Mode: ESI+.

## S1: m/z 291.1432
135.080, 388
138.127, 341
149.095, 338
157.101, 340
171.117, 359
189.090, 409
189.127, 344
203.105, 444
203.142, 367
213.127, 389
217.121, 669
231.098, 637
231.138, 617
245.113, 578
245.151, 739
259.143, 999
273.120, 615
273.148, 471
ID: Ion formula C13H23O7+; adduct and structure open. This ion alone may not settle the call. Eluted at 539 s.

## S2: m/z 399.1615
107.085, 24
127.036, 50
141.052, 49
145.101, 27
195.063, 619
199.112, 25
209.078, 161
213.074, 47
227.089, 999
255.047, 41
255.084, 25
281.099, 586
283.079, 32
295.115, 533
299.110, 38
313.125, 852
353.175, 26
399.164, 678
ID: Candidate ion formulas, none certain: C17H28NaO9+ 0.43. Eluted at 655 s.

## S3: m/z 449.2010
69.033, 999 <C4H5O+>
87.044, 309 <C4H7O2+>
95.049, 99 <C6H7O+>
109.065, 93 <C7H9O+>
121.064, 94 <C8H9O+>
133.101, 98 <C10H13+>
143.085, 114 <C11H11+>
149.023, 154 <C8H5O3+>
155.070, 227 <C8H11O3+>
171.053, 92
195.102, 117
205.795, 125
207.063, 89
211.148, 131 <C16H19+>
214.045, 117
217.086, 171
241.122, 100 <C16H17O2+>
373.292, 86
ID: Likely CC(O)CC(=O)OC(C)CC(=O)OC(C)CC(=O)OC(C)CC(=O)OC(C)CC(=O)O (C20H32O11, [M+H]+). Class: Carboxylic acids and derivatives. A better scan would help confirm this. Eluted at 676 s.
Candidates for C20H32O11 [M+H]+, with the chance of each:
- CC(O)CC(=O)OC(C)CC(=O)OC(C)CC(=O)OC(C)CC(=O)OC(C)CC(=O)O (0.72)
- other (0.28)

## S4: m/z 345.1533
69.033, 999 <C4H5O+>
87.044, 114 <C4H7O2+>
107.085, 65 <C8H11+>
131.085, 44 <C10H11+>
155.070, 135 <C8H11O3+>
171.115, 43
197.131, 39
225.125, 42
239.141, 39
243.137, 39
253.121, 43
257.152, 55
281.153, 69
285.148, 53
299.165, 113
303.158, 53
327.158, 100
327.193, 49
ID: Best ion formula, uncertain: C16H25O8+. This spectrum alone may not be enough to confirm it. Eluted at 690 s.

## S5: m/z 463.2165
59.025, 34
69.033, 999 <C4H5O+>
87.044, 262 <C4H7O2+>
95.085, 30
99.850, 35
101.059, 118 <C5H9O2+>
105.054, 45 <C4H9O3+>
119.070, 113 <C5H11O3+>
133.100, 39
145.100, 28
155.070, 145 <C8H11O3+>
159.116, 38
173.096, 30
178.016, 28
239.000, 65
291.135, 37
299.920, 28
365.067, 59
ID: C21H35O11+; most likely C21H34O11 as [M+H]+. No structure assigned. Class: Carboxylic acids and derivatives. Eluted at 833 s.
Candidates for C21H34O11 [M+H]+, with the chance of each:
- COC(=O)CC(C)OC(=O)CC(C)OC(=O)CC(C)OC(=O)CC(C)OC(=O)CC(C)O (in silico) (0.19)
- other (0.81)

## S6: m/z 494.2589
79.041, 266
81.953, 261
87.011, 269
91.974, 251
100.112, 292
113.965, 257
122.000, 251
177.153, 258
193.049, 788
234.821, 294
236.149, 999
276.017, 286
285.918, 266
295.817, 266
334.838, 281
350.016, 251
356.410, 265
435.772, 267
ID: Ion formula C22H40NO11+; adduct and structure open. This ion alone may not settle the call. Eluted at 903 s.

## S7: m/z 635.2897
69.033, 999 <C4H5O+>
87.044, 166 <C4H7O2+>
101.059, 43 <C5H9O2+>
105.054, 34
143.033, 56 <C6H7O4+>
149.022, 120 <C8H5O3+>
155.070, 176 <C8H11O3+>
173.079, 39
207.064, 59 <C11H11O4+>
215.088, 32
232.825, 32
268.114, 35
339.866, 34
377.202, 59
434.484, 35
501.826, 33
508.298, 86
576.447, 33
ID: Best ion formula, uncertain: C29H47O15+. This ion alone may not settle the call. Eluted at 1008 s.

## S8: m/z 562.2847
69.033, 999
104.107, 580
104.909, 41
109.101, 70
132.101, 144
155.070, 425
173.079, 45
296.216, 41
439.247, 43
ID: Fragments with one fitting formula: 155.070 C8H11O3+, 132.101 C6H14NO2+, 109.101 C8H13+, 104.107 C5H14NO+, 69.033 C4H5O+. Eluted at 1022 s.

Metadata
Source given for the study: environmental samples
Acquired on: Q Exactive
Preparation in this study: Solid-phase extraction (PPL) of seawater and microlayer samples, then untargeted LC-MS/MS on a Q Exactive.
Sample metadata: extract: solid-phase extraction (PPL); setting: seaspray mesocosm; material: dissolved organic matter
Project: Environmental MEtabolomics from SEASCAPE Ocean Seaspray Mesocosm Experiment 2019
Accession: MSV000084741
